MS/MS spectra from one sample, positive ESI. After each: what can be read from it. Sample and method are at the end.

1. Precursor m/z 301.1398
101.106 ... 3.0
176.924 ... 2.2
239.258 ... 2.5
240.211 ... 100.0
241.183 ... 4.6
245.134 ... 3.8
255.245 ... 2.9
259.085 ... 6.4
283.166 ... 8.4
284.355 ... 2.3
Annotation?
The ion is C16H22NaO4+. This ion alone may not settle the call. tR 15.9 min.

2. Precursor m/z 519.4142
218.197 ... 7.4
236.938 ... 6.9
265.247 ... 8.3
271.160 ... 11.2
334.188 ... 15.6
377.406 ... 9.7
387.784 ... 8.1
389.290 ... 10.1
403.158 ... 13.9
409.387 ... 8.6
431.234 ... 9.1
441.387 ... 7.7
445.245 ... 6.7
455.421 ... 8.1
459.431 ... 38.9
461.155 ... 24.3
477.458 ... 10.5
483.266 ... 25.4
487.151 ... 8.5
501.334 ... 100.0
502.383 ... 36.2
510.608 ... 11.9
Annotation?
Best ion formula, uncertain: C31H55N2O4+. tR 16.1 min.

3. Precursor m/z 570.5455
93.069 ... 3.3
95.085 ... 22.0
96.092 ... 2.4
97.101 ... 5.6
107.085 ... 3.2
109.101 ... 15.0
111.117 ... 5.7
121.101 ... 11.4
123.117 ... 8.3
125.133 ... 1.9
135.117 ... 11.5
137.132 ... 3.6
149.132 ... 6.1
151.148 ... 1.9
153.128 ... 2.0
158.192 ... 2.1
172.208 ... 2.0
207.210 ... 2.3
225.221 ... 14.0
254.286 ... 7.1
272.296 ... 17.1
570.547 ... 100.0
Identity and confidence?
Small ions: 153.128 C10H17O+, 151.148 C11H19+, 149.132 C11H17+, 137.132 C10H17+, 135.117 C10H15+, 125.133 C9H17+, 123.117 C9H15+, 121.101 C9H13+, 111.117 C8H15+, 109.101 C8H13+, 107.085 C8H11+, 97.101 C7H13+, 95.085 C7H11+, 93.069 C7H9+. No formula scored well. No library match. tR 15.9 min.

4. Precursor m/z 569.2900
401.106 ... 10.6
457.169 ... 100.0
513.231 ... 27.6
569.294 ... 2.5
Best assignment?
Formula candidates: C33H45O6S+ (score 0.09, explains 95%). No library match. tR 15.7 min.

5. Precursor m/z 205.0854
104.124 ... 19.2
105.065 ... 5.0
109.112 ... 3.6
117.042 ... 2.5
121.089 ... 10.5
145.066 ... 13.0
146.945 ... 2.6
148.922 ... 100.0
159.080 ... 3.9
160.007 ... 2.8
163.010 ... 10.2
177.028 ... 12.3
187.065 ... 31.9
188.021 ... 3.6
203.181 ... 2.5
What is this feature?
Best ion formula, uncertain: C12H13O3+. A better scan would help confirm this. Much of the strong signal is not assigned to this ion. tR 15.0 min.

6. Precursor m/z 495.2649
327.078 ... 14.3 "C18H16O4P+"
383.140 ... 63.8 "C22H24O4P+"
439.203 ... 100.0 "C26H32O4P+ loss of C4H8"
495.263 ... 3.7 "precursor"
What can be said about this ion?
Tentatively tris(4-tert-butylphenyl) phosphate, CC(C)(C)c1ccc(OP(=O)(Oc2ccc(C(C)(C)C)cc2)Oc2ccc(C(C)(C)C)cc2)cc1 (C30H39O4P, [M+H]+). Estimated probability 0.53. tR 15.1 min.
Chance of each structure for C30H39O4P [M+H]+: tris(4-tert-butylphenyl) phosphate, CC(C)(C)c1ccc(OP(=O)(Oc2ccc(C(C)(C)C)cc2)Oc2ccc(C(C)(C)C)cc2)cc1 (0.53); Tris(tert-butylphenyl) phosphate, CC(C)(C)c1ccccc1OP(=O)(Oc1ccccc1C(C)(C)C)Oc1ccccc1C(C)(C)C (0.09); tris[4-(2-methylpropyl)phenyl] phosphate, CC(C)Cc1ccc(OP(=O)(Oc2ccc(CC(C)C)cc2)Oc2ccc(CC(C)C)cc2)cc1 (0.06); none of these (0.32)

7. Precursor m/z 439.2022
327.078 ... 59.0 "C18H16O4P+"
383.141 ... 100.0 "C22H24O4P+ loss of C4H8"
439.203 ... 57.8 "precursor"
What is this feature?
Ion C26H32O4P+, likely [M+H]+ of C26H31O4P; structure open. Estimated probability 0.78. tR 15.1 min.
Chance of each structure for C26H31O4P [M+H]+: bis(4-tert-butylphenyl) phenyl phosphate, CC(C)(C)c1ccc(OP(=O)(Oc2ccccc2)Oc2ccc(C(C)(C)C)cc2)cc1 (0.30); bis(2-tert-butylphenyl) phenyl phosphate, CC(C)(C)c1ccccc1OP(=O)(Oc1ccccc1)Oc1ccccc1C(C)(C)C (0.12); (2,4-ditert-butylphenyl) diphenyl phosphate, CC(C)(C)c1ccc(OP(=O)(Oc2ccccc2)Oc2ccccc2)c(C(C)(C)C)c1 (0.03); none of these (0.55)

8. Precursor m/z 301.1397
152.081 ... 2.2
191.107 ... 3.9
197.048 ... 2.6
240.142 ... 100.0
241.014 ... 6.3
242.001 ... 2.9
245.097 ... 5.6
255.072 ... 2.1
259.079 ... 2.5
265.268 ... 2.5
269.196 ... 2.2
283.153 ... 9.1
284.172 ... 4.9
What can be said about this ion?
Best ion formula, uncertain: C16H22NaO4+. This ion alone may not settle the call. tR 15.3 min.

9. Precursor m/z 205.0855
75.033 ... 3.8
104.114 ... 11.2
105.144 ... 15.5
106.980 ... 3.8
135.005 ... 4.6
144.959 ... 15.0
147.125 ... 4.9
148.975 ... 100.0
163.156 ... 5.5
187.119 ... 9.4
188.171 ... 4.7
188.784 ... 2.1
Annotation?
Best ion formula, uncertain: C12H13O3+. A better scan would help confirm this. Much of the strong signal is not assigned to this ion. tR 16.4 min.

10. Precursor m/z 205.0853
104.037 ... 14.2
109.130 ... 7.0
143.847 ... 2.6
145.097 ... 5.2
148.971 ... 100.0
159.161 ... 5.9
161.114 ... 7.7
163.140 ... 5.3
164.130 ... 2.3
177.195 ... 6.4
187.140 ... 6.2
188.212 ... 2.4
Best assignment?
Best ion formula, uncertain: C12H13O3+. A better scan would help confirm this. Much of the strong signal is not assigned to this ion. tR 15.4 min.

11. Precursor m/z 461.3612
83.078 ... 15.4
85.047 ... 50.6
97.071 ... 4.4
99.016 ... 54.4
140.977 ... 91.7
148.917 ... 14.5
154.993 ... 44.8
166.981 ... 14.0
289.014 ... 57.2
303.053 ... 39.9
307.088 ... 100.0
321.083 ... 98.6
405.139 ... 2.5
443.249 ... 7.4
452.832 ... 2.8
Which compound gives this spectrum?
Best ion formula, uncertain: C29H49O4+. A better scan would help confirm this. Much of the strong signal is not assigned to this ion. tR 15.8 min.

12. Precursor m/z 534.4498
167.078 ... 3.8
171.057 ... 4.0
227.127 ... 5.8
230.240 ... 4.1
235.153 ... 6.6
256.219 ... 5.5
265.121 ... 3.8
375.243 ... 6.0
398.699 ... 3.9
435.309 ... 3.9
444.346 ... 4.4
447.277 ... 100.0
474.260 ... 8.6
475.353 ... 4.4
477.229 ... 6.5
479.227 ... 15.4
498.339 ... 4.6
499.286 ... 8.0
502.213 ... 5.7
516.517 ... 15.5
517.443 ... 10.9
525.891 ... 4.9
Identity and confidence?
Best ion formula, uncertain: C33H60NO4+. A better scan would help confirm this. Much of the strong signal is not assigned to this ion. tR 15.4 min.

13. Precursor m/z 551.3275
327.078 ... 3.0
383.141 ... 29.1 "C22H24O4P+"
439.203 ... 100.0 "C26H32O4P+"
495.266 ... 16.6 "C30H40O4P+ loss of C4H8"
What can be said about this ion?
Tentatively bis(2,4-ditert-butylphenyl) phenyl phosphate, CC(C)(C)c1ccc(OP(=O)(Oc2ccccc2)Oc2ccc(C(C)(C)C)cc2C(C)(C)C)c(C(C)(C)C)c1 (C34H47O4P, [M+H]+). Estimated probability 0.55. tR 15.0 min.
Chance of each structure for C34H47O4P [M+H]+: bis(2,4-ditert-butylphenyl) phenyl phosphate, CC(C)(C)c1ccc(OP(=O)(Oc2ccccc2)Oc2ccc(C(C)(C)C)cc2C(C)(C)C)c(C(C)(C)C)c1 (0.55); none of these (0.45)

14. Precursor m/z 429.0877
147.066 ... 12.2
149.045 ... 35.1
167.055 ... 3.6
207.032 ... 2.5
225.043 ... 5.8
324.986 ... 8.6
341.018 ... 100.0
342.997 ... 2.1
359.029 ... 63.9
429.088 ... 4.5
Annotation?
Likely siloxane background ion. Estimated probability 0.95. tR 16.2 min.

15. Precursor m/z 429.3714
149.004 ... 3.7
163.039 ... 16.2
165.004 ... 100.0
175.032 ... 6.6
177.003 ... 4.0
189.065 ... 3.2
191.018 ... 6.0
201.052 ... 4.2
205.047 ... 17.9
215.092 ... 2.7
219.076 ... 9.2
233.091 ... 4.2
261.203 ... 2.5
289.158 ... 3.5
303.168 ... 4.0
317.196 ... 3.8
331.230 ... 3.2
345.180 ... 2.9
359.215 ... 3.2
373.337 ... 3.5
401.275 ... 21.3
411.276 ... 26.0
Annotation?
The ion is C29H49O2+. A better scan would help confirm this. Much of the strong signal is not assigned to this ion. tR 15.8 min.

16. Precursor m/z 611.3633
443.177 ... 12.0 "C28H28O3P+"
499.239 ... 100.0 "C32H36O3P+"
555.302 ... 24.6 "C36H44O3P+ loss of C4H8"
611.364 ... 2.1 "precursor"
Annotation?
Best ion formula, uncertain: C40H52O3P+. Estimated probability 0.66. tR 16.5 min.
Chance of each structure for C40H51O3P [M+H]+: CC(C)(C)c1ccc(OP(Oc2ccc(-c3ccccc3)cc2)Oc2ccc(C(C)(C)C)cc2C(C)(C)C)c(C(C)(C)C)c1 (in silico) (0.10); none of these (0.90)

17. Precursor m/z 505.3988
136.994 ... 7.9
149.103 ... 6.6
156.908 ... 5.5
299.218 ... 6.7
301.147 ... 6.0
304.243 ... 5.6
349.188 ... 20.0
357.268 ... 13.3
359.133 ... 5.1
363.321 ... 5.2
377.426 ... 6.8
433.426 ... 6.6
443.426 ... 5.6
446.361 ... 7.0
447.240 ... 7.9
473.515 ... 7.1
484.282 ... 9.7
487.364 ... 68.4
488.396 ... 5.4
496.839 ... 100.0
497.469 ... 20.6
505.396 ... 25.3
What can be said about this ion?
Best ion formula, uncertain: C30H53N2O4+. A better scan would help confirm this. Much of the strong signal is not assigned to this ion. tR 15.9 min.

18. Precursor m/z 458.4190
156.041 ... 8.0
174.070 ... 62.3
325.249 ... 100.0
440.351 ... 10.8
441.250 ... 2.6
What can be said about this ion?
The ion is C27H56NO4+. A better scan would help confirm this. Much of the strong signal is not assigned to this ion. tR 15.2 min.

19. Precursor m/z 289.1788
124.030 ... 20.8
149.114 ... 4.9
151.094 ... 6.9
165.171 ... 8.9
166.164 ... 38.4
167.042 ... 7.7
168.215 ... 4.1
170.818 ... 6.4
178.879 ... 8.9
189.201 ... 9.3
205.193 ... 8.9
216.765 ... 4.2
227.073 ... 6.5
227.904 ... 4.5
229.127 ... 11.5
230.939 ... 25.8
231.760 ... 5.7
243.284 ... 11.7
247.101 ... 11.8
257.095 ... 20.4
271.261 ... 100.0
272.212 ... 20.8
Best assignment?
Best ion formula, uncertain: C18H25O3+. A better scan would help confirm this. Much of the strong signal is not assigned to this ion. tR 15.4 min.

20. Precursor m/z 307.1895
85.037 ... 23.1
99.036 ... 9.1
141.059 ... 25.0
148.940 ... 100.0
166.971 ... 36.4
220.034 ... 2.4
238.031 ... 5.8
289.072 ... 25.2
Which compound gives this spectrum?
The ion is C18H27O4+. A better scan would help confirm this. Much of the strong signal is not assigned to this ion. tR 15.2 min.

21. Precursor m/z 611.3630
443.177 ... 14.2 "C28H28O3P+"
499.239 ... 100.0 "C32H36O3P+"
555.302 ... 22.4 "C36H44O3P+ loss of C4H8"
Annotation?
Best ion formula, uncertain: C40H52O3P+. Estimated probability 0.66. tR 15.7 min.
Chance of each structure for C40H51O3P [M+H]+: CC(C)(C)c1ccc(OP(Oc2ccc(-c3ccccc3)cc2)Oc2ccc(C(C)(C)C)cc2C(C)(C)C)c(C(C)(C)C)c1 (in silico) (0.10); none of these (0.90)

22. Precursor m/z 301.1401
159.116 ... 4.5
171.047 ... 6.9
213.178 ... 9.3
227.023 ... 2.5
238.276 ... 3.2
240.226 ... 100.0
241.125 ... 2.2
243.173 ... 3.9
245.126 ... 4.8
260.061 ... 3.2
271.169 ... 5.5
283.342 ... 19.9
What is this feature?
The ion is C16H22NaO4+. This ion alone may not settle the call. tR 14.9 min.

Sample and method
Mass spectrometer: LTQ Velos ETD
This injection: method: LC-MS/MS lipidomics, positive mode; run type: pooled QC
Data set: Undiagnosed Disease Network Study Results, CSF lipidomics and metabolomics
